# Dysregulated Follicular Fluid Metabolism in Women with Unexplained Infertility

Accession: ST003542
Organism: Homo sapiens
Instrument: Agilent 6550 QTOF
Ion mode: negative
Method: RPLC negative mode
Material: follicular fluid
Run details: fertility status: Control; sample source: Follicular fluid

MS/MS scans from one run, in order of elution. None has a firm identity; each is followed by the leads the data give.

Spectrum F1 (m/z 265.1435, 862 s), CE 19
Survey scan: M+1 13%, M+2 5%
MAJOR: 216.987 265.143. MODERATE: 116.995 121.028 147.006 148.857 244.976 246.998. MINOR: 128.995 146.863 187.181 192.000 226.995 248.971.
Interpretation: Best ion formula, uncertain: C15H21O4-. This scan alone may not settle the call.

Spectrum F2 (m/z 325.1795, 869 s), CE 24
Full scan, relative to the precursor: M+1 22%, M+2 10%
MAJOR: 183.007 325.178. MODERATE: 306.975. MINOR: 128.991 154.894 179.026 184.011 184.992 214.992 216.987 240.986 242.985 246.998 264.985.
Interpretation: Ranked ion formulas (unconfirmed): C21H25O3- 0.17. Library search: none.

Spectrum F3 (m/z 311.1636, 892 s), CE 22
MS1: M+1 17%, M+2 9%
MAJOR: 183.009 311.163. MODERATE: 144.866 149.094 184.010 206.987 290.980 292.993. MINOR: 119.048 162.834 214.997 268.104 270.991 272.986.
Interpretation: Best ion formula, uncertain: C20H23O3-.

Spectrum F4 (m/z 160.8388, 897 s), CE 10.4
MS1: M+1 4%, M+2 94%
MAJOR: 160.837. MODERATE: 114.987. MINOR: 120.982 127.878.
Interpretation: Likely inorganic or metal-containing ion. This scan alone may not settle the call.

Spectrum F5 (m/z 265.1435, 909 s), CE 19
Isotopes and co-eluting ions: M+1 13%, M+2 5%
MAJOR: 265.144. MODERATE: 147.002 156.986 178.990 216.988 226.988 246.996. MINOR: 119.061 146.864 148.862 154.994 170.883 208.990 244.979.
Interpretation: Best ion formula, uncertain: C15H21O4-. This scan alone may not settle the call.

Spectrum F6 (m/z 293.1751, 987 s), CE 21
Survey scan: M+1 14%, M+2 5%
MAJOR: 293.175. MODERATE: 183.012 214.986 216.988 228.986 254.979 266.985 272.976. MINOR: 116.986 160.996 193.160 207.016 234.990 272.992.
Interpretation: Best ion formula, uncertain: C17H25O4-. This scan alone may not settle the call. Some main peaks are unassigned, so the spectrum may be mixed.

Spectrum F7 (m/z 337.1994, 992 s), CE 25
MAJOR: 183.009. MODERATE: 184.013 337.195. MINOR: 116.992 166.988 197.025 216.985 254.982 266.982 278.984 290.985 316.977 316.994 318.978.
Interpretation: Best ion formula, uncertain: C19H29O5-. The spectrum may be mixed.

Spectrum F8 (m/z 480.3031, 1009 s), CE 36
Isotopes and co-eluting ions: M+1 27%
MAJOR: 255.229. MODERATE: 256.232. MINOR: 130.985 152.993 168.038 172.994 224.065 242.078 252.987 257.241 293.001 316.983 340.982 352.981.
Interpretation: Best ion formula, uncertain: C23H47NO7P-. Some main peaks are unassigned, so the spectrum may be mixed.
